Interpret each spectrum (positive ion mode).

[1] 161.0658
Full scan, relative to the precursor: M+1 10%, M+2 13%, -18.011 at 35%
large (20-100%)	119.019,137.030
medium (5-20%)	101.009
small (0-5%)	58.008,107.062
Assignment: Likely magnesium adduct ion: MgC5H13O4+. Eluted at 1.3 min.

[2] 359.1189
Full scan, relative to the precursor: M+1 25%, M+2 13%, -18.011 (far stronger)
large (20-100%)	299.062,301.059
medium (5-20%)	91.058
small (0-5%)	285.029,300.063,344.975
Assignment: Likely siloxane background ion. Eluted at 1.2 min.

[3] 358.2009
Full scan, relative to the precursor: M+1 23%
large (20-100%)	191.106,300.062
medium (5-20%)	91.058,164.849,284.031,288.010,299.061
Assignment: Best ion formula, uncertain: C21H28NO4+. Some main peaks are unassigned, so the spectrum may be mixed. Eluted at 1.3 min.

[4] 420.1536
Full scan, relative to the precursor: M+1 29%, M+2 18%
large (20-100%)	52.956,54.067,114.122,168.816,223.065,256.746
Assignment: Likely siloxane background ion. This scan alone may not settle the call. Eluted at 1.2 min.

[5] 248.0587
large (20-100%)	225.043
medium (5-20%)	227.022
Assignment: Likely siloxane background ion. Eluted at 1.2 min.

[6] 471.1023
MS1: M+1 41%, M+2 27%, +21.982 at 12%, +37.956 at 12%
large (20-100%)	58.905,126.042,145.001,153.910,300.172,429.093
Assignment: Likely siloxane background ion. This scan alone may not settle the call. Eluted at 1.3 min.

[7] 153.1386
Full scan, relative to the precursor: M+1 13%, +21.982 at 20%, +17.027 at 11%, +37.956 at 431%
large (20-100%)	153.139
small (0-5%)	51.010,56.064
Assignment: Composition C9H17N2+; not identified further. This scan alone may not settle the call. Eluted at 1.3 min.

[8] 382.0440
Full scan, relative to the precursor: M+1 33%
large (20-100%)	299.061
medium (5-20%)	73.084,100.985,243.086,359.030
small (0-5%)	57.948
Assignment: Likely siloxane background ion. This scan alone may not settle the call. Eluted at 1.3 min.

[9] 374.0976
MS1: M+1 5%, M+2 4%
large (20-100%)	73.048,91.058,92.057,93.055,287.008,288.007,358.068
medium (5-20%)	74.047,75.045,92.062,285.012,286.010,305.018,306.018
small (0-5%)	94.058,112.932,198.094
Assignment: Tentative formulas, best first: C15H18F2N3O4S+ (score 0.75, explains 61%). If right, neutral C15H17F2N3O4S, [M+H]+. Under C15H18F2N3O4S+: fragments: 358.068 C14H14F2N3O4S+, 286.010 C10H6F2N3O3S+, 93.055 C3H9O3+, 91.058 C4H11S+, 75.045 C3H7O2+. Eluted at 1.2 min.

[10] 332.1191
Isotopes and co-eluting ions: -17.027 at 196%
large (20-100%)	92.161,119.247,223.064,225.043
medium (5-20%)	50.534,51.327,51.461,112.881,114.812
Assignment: Likely siloxane background ion. Eluted at 1.2 min.

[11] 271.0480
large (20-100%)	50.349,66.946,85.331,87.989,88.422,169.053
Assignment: Best ion formula, uncertain: C11H12ClN2O4+. This ion alone may not settle the call. Some main peaks are unassigned, so the spectrum may be mixed. Eluted at 1.4 min.

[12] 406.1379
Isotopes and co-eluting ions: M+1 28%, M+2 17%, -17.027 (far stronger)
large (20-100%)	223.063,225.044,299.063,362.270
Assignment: Likely siloxane background ion. This scan alone may not settle the call. Eluted at 1.2 min.

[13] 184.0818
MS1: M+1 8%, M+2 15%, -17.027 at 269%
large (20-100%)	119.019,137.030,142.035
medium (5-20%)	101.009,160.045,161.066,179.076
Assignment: Likely magnesium adduct ion: MgC7H14NO3+. Eluted at 1.2 min.

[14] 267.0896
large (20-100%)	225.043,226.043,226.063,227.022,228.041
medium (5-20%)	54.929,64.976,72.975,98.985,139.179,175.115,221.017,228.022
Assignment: Likely siloxane background ion. Eluted at 1.2 min.

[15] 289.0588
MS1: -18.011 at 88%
large (20-100%)	55.960,65.991,66.045,104.992,110.016,229.001 [C8H6ClN2O4+],229.021,247.012 [C8H8ClN2O5+]
Assignment: Best ion formula, uncertain: C11H14ClN2O5+. This scan alone may not settle the call. Eluted at 1.2 min.

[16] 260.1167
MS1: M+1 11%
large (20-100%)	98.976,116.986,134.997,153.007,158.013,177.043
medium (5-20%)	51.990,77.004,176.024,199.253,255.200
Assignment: Likely calcium adduct ion: CaC10H22NO4+. Eluted at 1.3 min.

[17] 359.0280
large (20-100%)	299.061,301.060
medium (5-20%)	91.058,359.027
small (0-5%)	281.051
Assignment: Likely siloxane background ion. The spectrum may be mixed. Eluted at 1.2 min.

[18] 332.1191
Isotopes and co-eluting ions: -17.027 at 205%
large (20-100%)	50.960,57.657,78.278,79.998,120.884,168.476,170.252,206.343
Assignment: Likely siloxane background ion. This scan alone may not settle the call. Eluted at 1.4 min.

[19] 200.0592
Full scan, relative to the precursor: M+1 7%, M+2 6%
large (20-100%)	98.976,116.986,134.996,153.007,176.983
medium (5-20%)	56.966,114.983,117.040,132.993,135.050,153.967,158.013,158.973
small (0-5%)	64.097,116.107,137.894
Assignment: Likely calcium adduct ion: CaC8H13N2Na+. Eluted at 1.3 min.

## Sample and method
Sample origin: Homo sapiens
Acquired on: Thermo Scientific Q Exactive Orbitrap
Study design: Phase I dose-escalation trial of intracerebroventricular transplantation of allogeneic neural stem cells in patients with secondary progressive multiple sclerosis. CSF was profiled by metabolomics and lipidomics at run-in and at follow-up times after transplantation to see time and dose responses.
Run details: clinical group: secondary progressive multiple sclerosis; material: cerebrospinal fluid; method: lipidomics positive mode; treatment: intracerebroventricular transplantation of allogeneic neural stem cells; time: run-in end (before transplantation)
Data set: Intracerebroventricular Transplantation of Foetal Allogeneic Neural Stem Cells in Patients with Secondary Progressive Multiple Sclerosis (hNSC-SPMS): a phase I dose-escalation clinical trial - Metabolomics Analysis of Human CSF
